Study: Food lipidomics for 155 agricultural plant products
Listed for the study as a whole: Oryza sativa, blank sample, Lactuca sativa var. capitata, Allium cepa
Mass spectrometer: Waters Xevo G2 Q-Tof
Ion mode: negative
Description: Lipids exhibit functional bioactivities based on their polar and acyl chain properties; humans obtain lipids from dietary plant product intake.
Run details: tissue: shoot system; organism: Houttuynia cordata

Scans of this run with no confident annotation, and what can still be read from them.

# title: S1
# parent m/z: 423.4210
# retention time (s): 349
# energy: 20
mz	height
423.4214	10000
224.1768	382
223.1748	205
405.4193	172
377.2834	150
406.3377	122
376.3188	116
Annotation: Tentative composition C28H55O2-.

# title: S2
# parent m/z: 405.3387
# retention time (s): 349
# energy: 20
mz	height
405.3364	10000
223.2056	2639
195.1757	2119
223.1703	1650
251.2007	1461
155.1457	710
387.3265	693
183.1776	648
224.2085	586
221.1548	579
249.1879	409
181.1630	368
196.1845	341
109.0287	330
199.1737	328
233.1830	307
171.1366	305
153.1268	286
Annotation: Tentative composition C26H45O3-.
Annotated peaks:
109.0287: C6H5O2-
195.1757: C13H23O-
221.1548: C14H21O2-
223.1703: C14H23O2-
223.2056: C15H27O-
251.2007: C16H27O2-
387.3265: C26H43O2-
405.3364: C26H45O3- (precursor)

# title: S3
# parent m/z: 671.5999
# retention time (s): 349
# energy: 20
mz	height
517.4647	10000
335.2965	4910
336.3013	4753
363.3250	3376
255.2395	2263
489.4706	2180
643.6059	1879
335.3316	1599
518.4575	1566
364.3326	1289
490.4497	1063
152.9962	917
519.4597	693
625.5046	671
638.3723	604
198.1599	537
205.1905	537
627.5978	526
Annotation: Tentative composition C44H79O4-. A better scan would help confirm this.
Annotated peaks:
335.2965: C22H39O2-
335.3316: C23H43O-
363.3250: C24H43O2-
517.4647: C34H61O3-
643.6059: C43H79O3-

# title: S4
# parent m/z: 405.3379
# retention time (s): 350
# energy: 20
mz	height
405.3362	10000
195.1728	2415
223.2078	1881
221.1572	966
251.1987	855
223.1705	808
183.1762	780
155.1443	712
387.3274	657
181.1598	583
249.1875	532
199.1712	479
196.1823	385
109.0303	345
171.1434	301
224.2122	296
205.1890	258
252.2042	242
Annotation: Tentative composition C26H45O3-.
Annotated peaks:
109.0303: C6H5O2-
155.1443: C10H19O-
181.1598: C12H21O-
183.1762: C12H23O-
199.1712: C12H23O2-
223.1705: C14H23O2-
223.2078: C15H27O-
387.3274: C26H43O2-
405.3362: C26H45O3- (precursor)

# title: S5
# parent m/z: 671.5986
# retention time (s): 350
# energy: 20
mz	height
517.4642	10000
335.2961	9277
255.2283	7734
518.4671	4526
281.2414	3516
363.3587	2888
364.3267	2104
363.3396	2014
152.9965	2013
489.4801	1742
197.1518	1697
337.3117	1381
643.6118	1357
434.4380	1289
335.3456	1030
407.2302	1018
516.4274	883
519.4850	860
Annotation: Tentative composition C44H79O4-.

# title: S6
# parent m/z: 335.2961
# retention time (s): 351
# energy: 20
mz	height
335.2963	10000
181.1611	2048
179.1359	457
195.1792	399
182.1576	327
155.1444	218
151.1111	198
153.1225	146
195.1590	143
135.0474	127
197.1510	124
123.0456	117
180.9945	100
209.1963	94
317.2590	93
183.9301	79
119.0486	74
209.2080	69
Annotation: Fragments with one fitting formula: 155.1444 C10H19O-, 123.0456 C7H7O2-. Formula: undetermined. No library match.

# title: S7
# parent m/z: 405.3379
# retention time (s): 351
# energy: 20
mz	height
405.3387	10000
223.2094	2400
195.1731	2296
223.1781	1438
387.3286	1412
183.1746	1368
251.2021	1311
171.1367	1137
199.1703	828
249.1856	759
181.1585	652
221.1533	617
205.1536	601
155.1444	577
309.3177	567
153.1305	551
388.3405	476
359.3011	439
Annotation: Tentative composition C26H45O3-. A better scan would help confirm this.

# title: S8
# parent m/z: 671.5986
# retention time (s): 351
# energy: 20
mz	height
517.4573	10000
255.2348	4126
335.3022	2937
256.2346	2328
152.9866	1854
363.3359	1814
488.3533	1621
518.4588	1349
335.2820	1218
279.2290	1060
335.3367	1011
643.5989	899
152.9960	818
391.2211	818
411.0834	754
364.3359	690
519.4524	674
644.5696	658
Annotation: Tentative composition C44H79O4-. Some main peaks are unassigned, so the spectrum may be mixed.

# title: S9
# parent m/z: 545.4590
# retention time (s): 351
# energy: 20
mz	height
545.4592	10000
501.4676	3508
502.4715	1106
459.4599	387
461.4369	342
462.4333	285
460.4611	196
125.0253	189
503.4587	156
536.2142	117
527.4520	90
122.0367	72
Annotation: Tentative composition C35H61O4-. A better scan would help confirm this.
Annotated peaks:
125.0253: C6H5O3-
461.4369: C31H57O2-
501.4676: C34H61O2-
545.4592: C35H61O4- (precursor)

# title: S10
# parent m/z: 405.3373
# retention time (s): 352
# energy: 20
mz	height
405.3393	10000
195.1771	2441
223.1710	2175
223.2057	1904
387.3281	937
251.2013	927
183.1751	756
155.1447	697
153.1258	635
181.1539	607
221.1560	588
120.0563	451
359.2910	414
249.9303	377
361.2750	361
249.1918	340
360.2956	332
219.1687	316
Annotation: Tentative composition C26H45O3-. A better scan would help confirm this.
Annotated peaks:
155.1447: C10H19O-
183.1751: C12H23O-
223.1710: C14H23O2-
223.2057: C15H27O-
251.2013: C16H27O2-
361.2750: C23H37O3-
387.3281: C26H43O2-
405.3393: C26H45O3- (precursor)

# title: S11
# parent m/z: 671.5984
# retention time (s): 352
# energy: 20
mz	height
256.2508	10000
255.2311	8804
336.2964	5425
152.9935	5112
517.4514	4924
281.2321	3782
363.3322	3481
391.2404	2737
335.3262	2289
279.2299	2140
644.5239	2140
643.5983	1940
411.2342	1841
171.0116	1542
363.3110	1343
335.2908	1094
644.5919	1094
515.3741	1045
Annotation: Tentative composition C44H79O4-. Some main peaks are unassigned, so the spectrum may be mixed.

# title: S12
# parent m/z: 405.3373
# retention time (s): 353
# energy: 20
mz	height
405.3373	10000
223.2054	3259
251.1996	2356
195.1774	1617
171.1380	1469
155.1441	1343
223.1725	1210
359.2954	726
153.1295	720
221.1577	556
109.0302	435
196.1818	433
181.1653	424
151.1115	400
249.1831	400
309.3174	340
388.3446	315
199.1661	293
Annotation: Tentative composition C26H45O3-.
Annotated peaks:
109.0302: C6H5O2-
151.1115: C10H15O-
155.1441: C10H19O-
171.1380: C10H19O2-
223.2054: C15H27O-
251.1996: C16H27O2-
309.3174: C21H41O-
359.2954: C24H39O2-
405.3373: C26H45O3- (precursor)

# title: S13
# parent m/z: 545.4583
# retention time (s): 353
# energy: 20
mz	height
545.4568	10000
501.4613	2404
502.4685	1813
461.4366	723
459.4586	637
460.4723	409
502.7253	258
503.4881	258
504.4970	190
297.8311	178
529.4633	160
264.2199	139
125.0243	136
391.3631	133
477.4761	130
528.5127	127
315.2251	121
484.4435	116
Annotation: Tentative composition C35H61O4-. A better scan would help confirm this.

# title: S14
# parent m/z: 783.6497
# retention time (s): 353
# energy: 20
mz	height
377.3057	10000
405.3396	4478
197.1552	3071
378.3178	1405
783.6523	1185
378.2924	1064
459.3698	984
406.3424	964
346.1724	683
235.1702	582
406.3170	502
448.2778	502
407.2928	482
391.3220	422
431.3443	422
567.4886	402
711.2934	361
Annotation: Tentative composition C50H87O6-.
Annotated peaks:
197.1552: C12H21O2-
235.1702: C15H23O2-
377.3057: C24H41O3-
378.2924: C27H38O-•
391.3220: C25H43O3-
407.2928: C28H39O2-
459.3698: C26H51O6-
783.6523: C50H87O6- (precursor)

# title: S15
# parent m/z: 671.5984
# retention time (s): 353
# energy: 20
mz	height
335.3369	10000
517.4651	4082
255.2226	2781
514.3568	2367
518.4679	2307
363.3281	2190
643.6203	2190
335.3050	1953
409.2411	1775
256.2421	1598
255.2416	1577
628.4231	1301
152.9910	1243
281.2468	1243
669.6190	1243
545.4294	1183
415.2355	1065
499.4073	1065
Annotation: Tentative composition C44H79O4-. A better scan would help confirm this. Some main peaks are unassigned, so the spectrum may be mixed.
